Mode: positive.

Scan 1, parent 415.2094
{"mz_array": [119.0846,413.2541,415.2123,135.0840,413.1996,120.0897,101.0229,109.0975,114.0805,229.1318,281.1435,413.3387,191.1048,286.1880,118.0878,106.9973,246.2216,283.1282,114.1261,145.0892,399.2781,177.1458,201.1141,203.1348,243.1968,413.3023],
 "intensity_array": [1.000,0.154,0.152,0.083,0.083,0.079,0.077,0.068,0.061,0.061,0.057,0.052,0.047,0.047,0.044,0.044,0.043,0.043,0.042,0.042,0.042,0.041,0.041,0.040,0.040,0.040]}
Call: Ion C24H31O6+, likely [M+H]+ of C24H30O6; structure open. Confidence 0.81. tR 5.2 min.
Peak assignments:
  101.0229 C4H5O3+
  106.9973 C2H3O5+
  119.0846 C9H11+
  191.1048 C12H15O2+
  201.1141 C10H17O4+
  415.2123 C24H31O6+ precursor
Possible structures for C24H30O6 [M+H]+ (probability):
  Austinoneol, C=C1C2(C)CC3=C(C)C4(C=CC(=O)OC4(C)C)CCC3(C)C1(C(=O)OC)C(=O)C2O, p=10%
  not listed, p=90%

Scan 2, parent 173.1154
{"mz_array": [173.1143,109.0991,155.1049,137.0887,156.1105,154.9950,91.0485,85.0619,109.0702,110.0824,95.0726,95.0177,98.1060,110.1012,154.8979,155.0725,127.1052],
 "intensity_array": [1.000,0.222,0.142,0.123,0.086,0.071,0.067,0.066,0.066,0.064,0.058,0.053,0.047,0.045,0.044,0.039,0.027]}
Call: Mass differences fit H2O to 155.1049, CH2O2 + H2O to 109.0991. tR 5.2 min.

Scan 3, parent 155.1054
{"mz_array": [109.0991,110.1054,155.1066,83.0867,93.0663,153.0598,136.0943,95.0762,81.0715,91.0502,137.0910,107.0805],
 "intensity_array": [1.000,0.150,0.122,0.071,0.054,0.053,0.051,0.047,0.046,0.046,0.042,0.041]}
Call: Ion formula probably C9H15O2+. A better scan would help confirm this. tR 5.2 min.

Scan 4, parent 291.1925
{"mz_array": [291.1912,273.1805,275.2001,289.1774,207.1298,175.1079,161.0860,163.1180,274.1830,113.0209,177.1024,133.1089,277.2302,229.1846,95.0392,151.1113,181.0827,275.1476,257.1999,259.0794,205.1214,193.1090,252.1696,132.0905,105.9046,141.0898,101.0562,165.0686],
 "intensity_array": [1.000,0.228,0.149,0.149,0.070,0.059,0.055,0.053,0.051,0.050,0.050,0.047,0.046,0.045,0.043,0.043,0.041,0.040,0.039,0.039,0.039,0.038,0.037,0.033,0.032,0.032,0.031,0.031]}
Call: No annotation. tR 5.3 min.

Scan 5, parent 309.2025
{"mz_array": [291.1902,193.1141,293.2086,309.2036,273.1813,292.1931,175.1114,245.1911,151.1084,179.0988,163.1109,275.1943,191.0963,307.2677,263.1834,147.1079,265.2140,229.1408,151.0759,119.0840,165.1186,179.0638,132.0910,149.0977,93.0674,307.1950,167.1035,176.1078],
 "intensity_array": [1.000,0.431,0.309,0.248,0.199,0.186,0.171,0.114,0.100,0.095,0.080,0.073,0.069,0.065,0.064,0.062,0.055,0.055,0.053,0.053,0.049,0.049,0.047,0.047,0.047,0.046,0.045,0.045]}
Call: Ion formula probably C18H29O4+. A better scan would help confirm this. tR 5.3 min.

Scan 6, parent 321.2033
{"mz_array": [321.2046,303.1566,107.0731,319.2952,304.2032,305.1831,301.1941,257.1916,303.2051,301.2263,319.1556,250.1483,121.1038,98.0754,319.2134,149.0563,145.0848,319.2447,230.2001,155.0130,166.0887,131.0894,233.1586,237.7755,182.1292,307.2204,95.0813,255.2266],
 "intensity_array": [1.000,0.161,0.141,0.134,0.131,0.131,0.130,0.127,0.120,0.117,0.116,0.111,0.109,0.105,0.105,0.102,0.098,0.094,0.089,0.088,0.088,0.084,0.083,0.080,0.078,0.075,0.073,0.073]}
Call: Ion formula probably C19H29O4+. This spectrum alone may not be enough to confirm it. tR 5.3 min.

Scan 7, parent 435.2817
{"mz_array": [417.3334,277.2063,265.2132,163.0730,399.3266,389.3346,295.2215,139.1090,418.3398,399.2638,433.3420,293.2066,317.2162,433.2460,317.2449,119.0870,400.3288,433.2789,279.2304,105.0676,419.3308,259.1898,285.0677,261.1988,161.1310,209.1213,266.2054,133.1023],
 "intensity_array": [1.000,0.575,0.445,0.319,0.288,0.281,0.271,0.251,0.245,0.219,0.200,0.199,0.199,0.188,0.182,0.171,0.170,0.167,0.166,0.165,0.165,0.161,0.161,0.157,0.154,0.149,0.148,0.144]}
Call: Ion formula probably C24H39N2O5+. This spectrum alone may not be enough to confirm it. Confidence 0.54. tR 5.3 min.
Peak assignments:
  105.0676 C3H9N2O2+
  119.0870 C9H11+
  133.1023 C10H13+
  161.1310 C12H17+
  163.0730 C5H11N2O4+
  259.1898 C14H27O4+ (loss of C10H12N2O)
  261.1988 C16H25N2O+ (loss of C8H14O4)
  265.2132 C12H29N2O4+ (loss of C12H10O)
  293.2066 C13H29N2O5+ (loss of C11H10)
  295.2215 C13H31N2O5+ (loss of C11H8)
  399.2638 C24H35N2O3+ (loss of 2 H2O)

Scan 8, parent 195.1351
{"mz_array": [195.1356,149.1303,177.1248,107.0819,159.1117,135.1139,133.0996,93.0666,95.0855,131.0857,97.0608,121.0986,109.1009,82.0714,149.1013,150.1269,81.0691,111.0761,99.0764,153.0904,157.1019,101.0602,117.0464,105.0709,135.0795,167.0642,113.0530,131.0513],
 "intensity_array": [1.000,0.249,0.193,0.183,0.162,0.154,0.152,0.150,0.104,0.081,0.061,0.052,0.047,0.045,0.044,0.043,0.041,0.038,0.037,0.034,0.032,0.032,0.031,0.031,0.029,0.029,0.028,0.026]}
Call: Ion formula probably C10H20NaO2+. Confidence 0.87. tR 5.3 min.
Peak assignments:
  95.0855 C7H11+ (loss of C3H9NaO2)
  97.0608 C4H10NaO+ (loss of C6H10O)
  101.0602 C5H9O2+ (loss of C5H11Na)
  109.1009 C8H13+ (loss of C2H7NaO2)
  135.0795 C7H12NaO+ (loss of C3H8O)
  153.0904 C7H14NaO2+ (loss of C3H6)
  177.1248 C10H18NaO+ (loss of H2O)
  195.1356 C10H20NaO2+ precursor
Possible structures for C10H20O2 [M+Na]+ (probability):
  Methyl nonanoate, CCCCCCCCC(=O)OC, p=32%
  2-Octyl acetate, CCCCCCC(C)OC(C)=O, p=7%
  2-Ethylhexyl acetate, CCCCC(CC)COC(C)=O, p=5%
  not listed, p=56%

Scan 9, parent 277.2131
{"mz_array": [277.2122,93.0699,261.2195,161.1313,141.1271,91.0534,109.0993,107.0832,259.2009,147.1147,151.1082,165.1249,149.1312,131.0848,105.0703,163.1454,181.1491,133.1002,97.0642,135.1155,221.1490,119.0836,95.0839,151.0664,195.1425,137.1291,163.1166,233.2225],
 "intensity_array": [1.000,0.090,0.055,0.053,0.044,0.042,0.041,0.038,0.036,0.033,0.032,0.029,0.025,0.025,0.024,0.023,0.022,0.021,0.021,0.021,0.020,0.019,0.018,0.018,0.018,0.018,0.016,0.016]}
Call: Mass differences fit CO2 to 233.2225. Candidate ion formulas, none certain: C18H29O2+ (score 0.56, explains 57%). Assuming C18H29O2+: assigned ions: 161.1313 C12H17+, 149.1312 C11H17+, 141.1271 C9H17O+, 135.1155 C10H15+, 133.1002 C10H13+, 131.0848 C10H11+, 105.0703 C8H9+, 97.0642 C6H9O+, 95.0839 C7H11+, 93.0699 C7H9+, 91.0534 C7H7+. tR 5.4 min.

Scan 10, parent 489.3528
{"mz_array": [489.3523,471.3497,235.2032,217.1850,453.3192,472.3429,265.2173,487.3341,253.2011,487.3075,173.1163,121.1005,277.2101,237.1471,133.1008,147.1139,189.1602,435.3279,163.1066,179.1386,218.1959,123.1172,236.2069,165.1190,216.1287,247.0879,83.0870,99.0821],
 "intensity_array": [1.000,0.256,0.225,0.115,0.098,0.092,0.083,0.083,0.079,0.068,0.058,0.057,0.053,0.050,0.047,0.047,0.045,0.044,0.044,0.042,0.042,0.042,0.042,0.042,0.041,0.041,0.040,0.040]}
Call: Ion formula probably C30H49O5+. A better scan would help confirm this. tR 5.4 min.

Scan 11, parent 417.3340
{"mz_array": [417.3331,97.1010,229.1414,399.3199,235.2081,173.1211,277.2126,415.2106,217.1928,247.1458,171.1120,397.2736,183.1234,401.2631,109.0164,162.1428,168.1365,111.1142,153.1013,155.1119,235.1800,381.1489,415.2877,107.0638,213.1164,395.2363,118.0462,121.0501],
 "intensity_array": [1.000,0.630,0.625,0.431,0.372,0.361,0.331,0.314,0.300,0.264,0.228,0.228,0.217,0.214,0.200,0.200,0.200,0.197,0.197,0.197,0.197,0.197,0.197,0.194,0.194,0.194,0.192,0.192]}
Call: Ion formula probably C27H45O3+. A better scan would help confirm this. Much of the strong signal is not assigned to this ion. tR 5.4 min.

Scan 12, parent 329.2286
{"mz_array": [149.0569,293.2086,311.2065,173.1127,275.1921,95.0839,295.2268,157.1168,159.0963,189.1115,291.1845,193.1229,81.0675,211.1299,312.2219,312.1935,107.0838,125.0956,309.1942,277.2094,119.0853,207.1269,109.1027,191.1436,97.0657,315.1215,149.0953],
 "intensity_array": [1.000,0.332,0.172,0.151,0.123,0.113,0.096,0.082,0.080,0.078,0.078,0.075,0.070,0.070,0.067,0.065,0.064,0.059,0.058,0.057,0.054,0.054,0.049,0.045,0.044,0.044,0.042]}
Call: Ion formula probably C18H33O5+. A better scan would help confirm this. Much of the strong signal is not assigned to this ion. tR 5.4 min.

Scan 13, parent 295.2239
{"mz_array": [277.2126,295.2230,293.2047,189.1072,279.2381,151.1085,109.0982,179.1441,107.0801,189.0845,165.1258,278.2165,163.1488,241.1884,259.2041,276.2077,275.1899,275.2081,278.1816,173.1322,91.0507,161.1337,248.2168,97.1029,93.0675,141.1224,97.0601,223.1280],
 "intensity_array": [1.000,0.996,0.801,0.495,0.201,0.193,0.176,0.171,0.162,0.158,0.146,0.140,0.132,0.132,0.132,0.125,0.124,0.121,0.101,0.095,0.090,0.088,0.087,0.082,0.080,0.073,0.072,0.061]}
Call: Mass differences fit H2O to 277.2126, 2 H2O to 259.2041. Small ions: 163.1488 C12H19+, 107.0801 C3H11N2O2+, 97.1029 C7H13+. tR 5.4 min.

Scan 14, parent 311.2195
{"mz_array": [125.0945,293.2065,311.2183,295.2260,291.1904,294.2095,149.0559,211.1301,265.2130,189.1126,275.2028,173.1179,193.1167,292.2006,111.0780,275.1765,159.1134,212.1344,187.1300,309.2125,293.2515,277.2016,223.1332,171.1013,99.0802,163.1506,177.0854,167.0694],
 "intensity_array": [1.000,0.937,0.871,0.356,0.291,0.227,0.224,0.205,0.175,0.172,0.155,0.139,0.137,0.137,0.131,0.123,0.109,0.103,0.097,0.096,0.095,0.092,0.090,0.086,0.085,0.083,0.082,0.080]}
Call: Ion formula C18H31O4+; adduct and structure open. A better scan would help confirm this. tR 5.4 min.

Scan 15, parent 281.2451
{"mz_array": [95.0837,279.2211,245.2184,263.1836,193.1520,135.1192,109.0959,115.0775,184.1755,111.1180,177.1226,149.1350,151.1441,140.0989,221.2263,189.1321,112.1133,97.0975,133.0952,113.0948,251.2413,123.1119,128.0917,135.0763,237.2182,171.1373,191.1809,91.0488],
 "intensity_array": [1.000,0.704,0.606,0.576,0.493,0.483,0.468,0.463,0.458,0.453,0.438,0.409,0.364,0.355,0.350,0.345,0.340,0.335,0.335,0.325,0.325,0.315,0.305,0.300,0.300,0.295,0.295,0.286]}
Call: Ion formula probably C18H33O2+. A better scan would help confirm this. Much of the strong signal is not assigned to this ion. tR 5.5 min.

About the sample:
Species: Homo sapiens
Instrument: maXis
Study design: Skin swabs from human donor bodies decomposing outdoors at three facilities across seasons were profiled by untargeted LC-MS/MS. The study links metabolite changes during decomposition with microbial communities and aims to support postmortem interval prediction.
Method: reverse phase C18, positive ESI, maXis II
Extract: 80% methanol
Material: skin swab
Treatment: decomposition of donor body outdoors
Clinical group: deceased
Data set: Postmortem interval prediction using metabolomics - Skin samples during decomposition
